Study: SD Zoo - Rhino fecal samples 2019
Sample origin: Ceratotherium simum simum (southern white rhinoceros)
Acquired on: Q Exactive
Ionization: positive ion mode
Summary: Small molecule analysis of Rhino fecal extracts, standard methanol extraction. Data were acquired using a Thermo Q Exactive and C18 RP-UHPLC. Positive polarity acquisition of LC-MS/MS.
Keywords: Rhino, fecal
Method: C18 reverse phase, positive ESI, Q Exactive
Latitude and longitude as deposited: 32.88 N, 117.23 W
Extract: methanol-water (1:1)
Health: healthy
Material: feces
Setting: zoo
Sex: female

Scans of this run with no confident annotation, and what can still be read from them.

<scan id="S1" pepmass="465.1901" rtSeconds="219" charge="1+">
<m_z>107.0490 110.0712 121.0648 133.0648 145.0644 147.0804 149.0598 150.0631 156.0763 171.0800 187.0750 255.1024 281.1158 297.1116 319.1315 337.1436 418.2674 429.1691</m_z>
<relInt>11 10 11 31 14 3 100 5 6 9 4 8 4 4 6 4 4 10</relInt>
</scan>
Tentative composition C27H29O7+.
Annotated peaks: 107.0490: C7H7O+; 121.0648: C8H9O+; 133.0648: C9H9O+; 145.0644: C10H9O+; 149.0598: C9H9O2+; 171.0800: C12H11O+; 187.0750: C12H11O2+; 255.1024: C16H15O3+; 297.1116: C18H17O4+; 337.1436: C21H21O4+; 429.1691: C27H25O5+ (loss of 2 H2O)

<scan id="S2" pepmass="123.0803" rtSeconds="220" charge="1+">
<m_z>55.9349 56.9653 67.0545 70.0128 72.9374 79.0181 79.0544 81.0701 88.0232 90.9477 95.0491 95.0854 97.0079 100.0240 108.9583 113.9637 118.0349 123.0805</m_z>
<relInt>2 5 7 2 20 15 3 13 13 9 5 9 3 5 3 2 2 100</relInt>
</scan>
Ion C8H11O+, likely [M+H]+ of C8H10O; structure open.

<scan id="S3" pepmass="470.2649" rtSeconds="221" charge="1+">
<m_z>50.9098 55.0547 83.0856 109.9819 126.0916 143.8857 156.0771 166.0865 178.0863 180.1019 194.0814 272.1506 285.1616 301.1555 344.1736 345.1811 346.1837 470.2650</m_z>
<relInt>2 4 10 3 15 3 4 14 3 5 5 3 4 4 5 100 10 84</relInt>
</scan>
Tentative composition C26H36N3O5+. May be an in-source fragment.
Annotated peaks: 55.0547: C4H7+; 83.0856: C6H11+; 126.0916: C7H12NO+; 166.0865: C9H12NO2+; 180.1019: C10H14NO2+; 194.0814: C10H12NO3+; 345.1811: C19H25N2O4+; 470.2650: precursor

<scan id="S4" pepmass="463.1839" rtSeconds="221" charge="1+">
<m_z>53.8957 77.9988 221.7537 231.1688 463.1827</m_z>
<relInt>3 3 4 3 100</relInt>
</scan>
Composition C24H28N2NaO6+; not identified further. This ion alone may not settle the call.

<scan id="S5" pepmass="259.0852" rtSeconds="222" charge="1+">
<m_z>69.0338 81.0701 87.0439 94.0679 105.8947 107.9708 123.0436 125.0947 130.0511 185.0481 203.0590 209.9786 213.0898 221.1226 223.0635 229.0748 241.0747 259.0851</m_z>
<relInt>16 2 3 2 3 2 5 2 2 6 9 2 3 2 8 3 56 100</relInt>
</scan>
Tentative composition C11H16ClN2O3+.
Annotated peaks: 69.0338: C4H5O+; 81.0701: C6H9+; 87.0439: C4H7O2+; 123.0436: C7H7O2+; 185.0481: C8H10ClN2O+ (loss of C3H6O2); 203.0590: C8H12ClN2O2+ (loss of C3H4O); 223.0635: C11H12ClN2O+ (loss of 2 H2O); 229.0748: C10H14ClN2O2+ (loss of CH2O); 241.0747: C11H14ClN2O2+ (loss of H2O); 259.0851: precursor

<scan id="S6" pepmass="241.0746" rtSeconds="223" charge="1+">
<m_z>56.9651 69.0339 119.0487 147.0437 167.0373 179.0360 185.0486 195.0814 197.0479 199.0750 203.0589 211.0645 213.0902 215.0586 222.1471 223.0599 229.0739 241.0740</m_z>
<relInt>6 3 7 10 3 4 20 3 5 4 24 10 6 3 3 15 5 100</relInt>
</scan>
Precursor loses CH2O to 211.0645. Small ions: 119.0487 C8H7O+, 69.0339 C4H5O+. No formula scored well. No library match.

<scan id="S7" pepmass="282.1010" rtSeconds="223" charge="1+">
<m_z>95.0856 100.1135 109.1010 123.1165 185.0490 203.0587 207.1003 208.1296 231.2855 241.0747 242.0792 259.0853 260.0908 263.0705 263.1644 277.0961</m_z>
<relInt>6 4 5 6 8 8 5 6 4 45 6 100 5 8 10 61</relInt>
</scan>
Reads as metal adduct ion.

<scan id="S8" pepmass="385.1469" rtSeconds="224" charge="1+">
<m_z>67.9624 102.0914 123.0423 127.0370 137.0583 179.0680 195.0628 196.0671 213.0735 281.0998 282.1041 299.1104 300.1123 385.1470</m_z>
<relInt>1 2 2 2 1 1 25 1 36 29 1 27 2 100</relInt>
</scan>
[M+Na]+ of C16H26O9, probably CC(O)CC(=O)OC(C)CC(=O)OC(C)CC(=O)OC(C)CC(=O)O. Class: Carboxylic acids and derivatives.
Annotated peaks: 123.0423: C5H8NaO2+; 127.0370: C4H8NaO3+; 195.0628: C8H12NaO4+; 213.0735: C8H14NaO5+; 281.0998: C12H18NaO6+; 299.1104: C12H20NaO7+ (loss of C4H6O2); 385.1470: precursor
Ranked candidates for C16H26O9 [M+Na]+: 78% CC(O)CC(=O)OC(C)CC(=O)OC(C)CC(=O)OC(C)CC(=O)O; 22% not listed
